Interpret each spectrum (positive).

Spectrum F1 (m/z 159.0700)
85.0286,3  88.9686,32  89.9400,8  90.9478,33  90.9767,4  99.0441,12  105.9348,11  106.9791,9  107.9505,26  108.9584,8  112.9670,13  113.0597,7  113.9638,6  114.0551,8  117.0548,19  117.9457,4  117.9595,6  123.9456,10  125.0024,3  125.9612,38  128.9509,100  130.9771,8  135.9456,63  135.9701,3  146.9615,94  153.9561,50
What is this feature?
Likely inorganic or metal-containing ion. Estimated probability 0.80. RT 0.5 min.

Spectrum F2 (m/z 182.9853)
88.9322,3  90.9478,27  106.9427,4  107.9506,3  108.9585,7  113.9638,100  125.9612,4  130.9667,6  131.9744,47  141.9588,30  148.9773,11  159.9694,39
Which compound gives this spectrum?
Likely inorganic or metal-containing ion. Estimated probability 0.80. RT 0.5 min.

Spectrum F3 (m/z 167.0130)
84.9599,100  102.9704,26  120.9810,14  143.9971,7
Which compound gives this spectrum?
Likely inorganic or metal-containing ion. Estimated probability 0.80. RT 0.5 min.

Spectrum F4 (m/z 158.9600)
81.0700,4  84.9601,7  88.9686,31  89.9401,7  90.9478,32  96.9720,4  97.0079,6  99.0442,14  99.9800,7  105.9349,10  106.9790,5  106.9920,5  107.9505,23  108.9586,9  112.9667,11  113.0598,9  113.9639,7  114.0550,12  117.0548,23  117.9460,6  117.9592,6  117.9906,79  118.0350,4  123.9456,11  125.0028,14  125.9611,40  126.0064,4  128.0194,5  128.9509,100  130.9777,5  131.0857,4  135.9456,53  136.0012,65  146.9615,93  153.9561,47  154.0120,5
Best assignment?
Likely inorganic or metal-containing ion. A better scan would help confirm this. Estimated probability 0.78. RT 0.5 min.

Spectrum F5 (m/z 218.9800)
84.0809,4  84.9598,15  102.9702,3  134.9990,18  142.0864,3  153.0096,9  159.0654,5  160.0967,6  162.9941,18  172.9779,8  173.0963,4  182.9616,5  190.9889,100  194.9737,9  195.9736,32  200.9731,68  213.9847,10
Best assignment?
Likely inorganic or metal-containing ion. Estimated probability 0.80. RT 0.6 min.

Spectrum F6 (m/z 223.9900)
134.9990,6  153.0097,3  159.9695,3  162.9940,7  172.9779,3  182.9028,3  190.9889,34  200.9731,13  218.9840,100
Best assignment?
Likely metal adduct ion. Estimated probability 0.58. RT 0.6 min.

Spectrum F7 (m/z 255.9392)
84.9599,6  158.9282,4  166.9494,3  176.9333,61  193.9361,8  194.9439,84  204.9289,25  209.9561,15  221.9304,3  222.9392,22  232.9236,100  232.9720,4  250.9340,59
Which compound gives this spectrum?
Likely inorganic or metal-containing ion. Estimated probability 0.80. RT 0.6 min.

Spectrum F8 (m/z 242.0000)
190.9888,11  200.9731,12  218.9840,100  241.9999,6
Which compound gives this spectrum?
Likely inorganic or metal-containing ion. Estimated probability 0.80. RT 0.6 min.

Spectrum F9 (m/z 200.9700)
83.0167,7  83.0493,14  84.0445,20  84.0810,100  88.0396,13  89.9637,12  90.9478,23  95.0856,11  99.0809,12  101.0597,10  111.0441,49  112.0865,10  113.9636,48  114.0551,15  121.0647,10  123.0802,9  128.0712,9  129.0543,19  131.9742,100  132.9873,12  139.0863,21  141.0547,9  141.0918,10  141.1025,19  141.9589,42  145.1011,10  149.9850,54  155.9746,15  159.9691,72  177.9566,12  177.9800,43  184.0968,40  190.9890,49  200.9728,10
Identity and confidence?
Reads as iron adduct ion (FeC3H8NO4Na+). A better scan would help confirm this. Estimated probability 0.92. RT 0.6 min.

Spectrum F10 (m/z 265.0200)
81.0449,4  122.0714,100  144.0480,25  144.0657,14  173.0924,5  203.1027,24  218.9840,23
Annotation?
Likely inorganic or metal-containing ion. A better scan would help confirm this. Estimated probability 0.78. RT 0.6 min.

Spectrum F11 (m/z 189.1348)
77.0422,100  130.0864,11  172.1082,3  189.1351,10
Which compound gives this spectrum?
Ion formula C7H17N4O2+; adduct and structure open. A better scan would help confirm this. Much of the strong signal is not assigned to this ion. RT 0.6 min.

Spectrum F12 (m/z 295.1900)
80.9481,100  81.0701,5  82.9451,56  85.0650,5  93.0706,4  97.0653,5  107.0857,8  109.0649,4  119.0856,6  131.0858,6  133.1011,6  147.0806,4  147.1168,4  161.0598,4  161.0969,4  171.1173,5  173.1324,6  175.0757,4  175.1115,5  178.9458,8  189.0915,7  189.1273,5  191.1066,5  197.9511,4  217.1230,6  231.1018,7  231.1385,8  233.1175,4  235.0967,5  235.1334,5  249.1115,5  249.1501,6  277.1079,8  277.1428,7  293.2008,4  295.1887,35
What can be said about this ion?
By mass alone: 173.1324 C13H17+, 133.1011 C10H13+, 131.0858 C10H11+, 119.0856 C9H11+, 107.0857 C8H11+. RT 0.6 min.

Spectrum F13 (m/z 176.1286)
84.0445,16[C4H6NO+ (loss of C4H12O2)]  85.0285,16[C4H5O2+ (loss of C4H13NO)]  116.0707,12[C5H10NO2+ (loss of C3H8O)]  117.0546,100[C5H9O3+ (loss of C3H9N)]  144.0656,7  144.1020,6[C7H14NO2+ (loss of CH4O)]  176.1282,97[C8H18NO3+ precursor]
What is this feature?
C8H18NO3+; most likely C8H18NO3 as [M]+. No structure assigned. Estimated probability 0.72. RT 0.7 min.
Structure candidates for C8H18NO3 [M]+, most likely first: [(2R)-2-hydroxy-4-methoxy-4-oxobutyl]-trimethylazanium, COC(=O)CC(O)C[N+](C)(C)C: 0.47; none of these: 0.53

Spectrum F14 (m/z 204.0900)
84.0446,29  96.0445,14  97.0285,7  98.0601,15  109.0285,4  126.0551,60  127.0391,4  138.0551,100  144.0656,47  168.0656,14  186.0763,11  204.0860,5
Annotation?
By mass alone: 138.0551 C7H8NO2+, 98.0601 C5H8NO+, 96.0445 C5H6NO+, 84.0446 C4H6NO+. RT 0.7 min.

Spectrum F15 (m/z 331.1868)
137.0711,1  186.1001,9  197.0927,1[C9H13N2O3+]  199.1075,1  224.1158,5[C11H16N2O3+•]  225.0909,1  225.1237,10[C11H17N2O3+]  252.1106,20[C12H16N2O4+•]  253.1184,7[C12H17N2O4+ (loss of C3H10O2)]  257.1134,7[C11H17N2O5+ (loss of C4H10O)]  258.1214,1  266.1260,1  267.1338,1[C13H19N2O4+ (loss of C2H8O2)]  273.1444,1  284.1367,19[C13H20N2O5+•]  285.1445,2[C13H21N2O5+ (loss of C2H6O)]  301.1385,1  316.1632,6[C14H24N2O6+•]  331.1869,100[C15H27N2O6+ precursor]
Which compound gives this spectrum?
C15H27N2O6+; most likely C15H26N2O6 as [M+H]+. No structure assigned. Likely class: Carboxylic acids and derivatives. Estimated probability 0.80. RT 0.7 min.
Structure candidates for C15H26N2O6 [M+H]+, most likely first: CN=C1CC(O)(CO)CC(NC(C(=O)OC)C(C)OC)=C1OC (in silico): 0.11; none of these: 0.89

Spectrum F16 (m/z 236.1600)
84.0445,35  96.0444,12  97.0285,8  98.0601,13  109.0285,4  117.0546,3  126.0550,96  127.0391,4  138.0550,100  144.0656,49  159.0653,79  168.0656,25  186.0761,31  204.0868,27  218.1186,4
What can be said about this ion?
Unassigned. RT 0.7 min.

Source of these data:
Source given for the study: environmental samples
Acquired on: Q Exactive
Material: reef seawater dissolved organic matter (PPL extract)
Setting: coral reef, Moorea
Extract: solid-phase extraction (PPL)
Dataset: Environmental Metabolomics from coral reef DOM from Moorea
